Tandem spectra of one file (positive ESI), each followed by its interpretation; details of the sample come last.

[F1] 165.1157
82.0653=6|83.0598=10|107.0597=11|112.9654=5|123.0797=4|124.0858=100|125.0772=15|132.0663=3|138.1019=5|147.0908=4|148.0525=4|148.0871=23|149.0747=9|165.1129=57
Fragments with one fitting formula: 82.0653 C5H8N+. No confident formula. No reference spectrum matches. RT = 10.1 min

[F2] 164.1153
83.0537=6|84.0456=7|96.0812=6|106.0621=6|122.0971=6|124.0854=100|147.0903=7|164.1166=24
Fragments with one fitting formula: 96.0812 C6H10N+. Formula candidates: C7H15N3Na+ (60% of fragment height). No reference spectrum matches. RT = 10.1 min

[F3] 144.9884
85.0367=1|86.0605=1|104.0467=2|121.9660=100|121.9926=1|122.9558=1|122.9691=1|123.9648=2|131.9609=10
Reads as inorganic or metal-containing ion. RT = 10.1 min

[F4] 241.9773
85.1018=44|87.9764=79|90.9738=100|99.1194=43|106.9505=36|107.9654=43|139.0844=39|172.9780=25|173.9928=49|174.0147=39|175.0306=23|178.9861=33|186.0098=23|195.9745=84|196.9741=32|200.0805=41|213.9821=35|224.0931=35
Best ion formula, uncertain: C10H6Cl2NO2+. This scan alone may not settle the call. RT = 10.2 min

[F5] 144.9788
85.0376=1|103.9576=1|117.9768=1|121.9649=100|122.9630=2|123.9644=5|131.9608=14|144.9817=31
Reads as inorganic or metal-containing ion. RT = 10.2 min

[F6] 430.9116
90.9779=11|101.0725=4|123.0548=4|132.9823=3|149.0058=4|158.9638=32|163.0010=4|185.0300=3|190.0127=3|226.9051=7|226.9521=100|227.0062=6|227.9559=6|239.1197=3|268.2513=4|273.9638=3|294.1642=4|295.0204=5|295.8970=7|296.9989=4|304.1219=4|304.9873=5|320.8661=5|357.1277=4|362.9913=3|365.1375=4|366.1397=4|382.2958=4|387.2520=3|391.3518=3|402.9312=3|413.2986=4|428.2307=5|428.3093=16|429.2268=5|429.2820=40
Reads as inorganic or metal-containing ion. This scan alone may not settle the call. RT = 10.2 min

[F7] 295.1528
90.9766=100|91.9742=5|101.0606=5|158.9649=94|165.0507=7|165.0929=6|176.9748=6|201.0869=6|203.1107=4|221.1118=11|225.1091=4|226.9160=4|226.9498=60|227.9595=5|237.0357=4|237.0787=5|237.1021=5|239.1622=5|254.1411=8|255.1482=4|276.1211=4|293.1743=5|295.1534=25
Reads as inorganic or metal-containing ion. RT = 10.3 min

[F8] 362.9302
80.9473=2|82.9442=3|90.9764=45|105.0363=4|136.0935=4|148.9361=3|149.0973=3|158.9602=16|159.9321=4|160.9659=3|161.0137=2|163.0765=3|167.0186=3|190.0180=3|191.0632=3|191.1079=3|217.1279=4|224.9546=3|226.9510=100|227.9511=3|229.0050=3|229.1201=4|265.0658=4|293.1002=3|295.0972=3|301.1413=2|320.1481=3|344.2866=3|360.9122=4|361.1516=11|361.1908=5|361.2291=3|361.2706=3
Reads as inorganic or metal-containing ion. This scan alone may not settle the call. RT = 10.3 min

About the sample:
Organism: Homo sapiens
Acquired on: impact
This injection: method: C18 reverse phase, ESI positive, Maxis Impact HD; time: day 18; material: feces; clinical group: healthy; extract: ethanol-water (9:1)
Study: Malawi Legume Study
MassIVE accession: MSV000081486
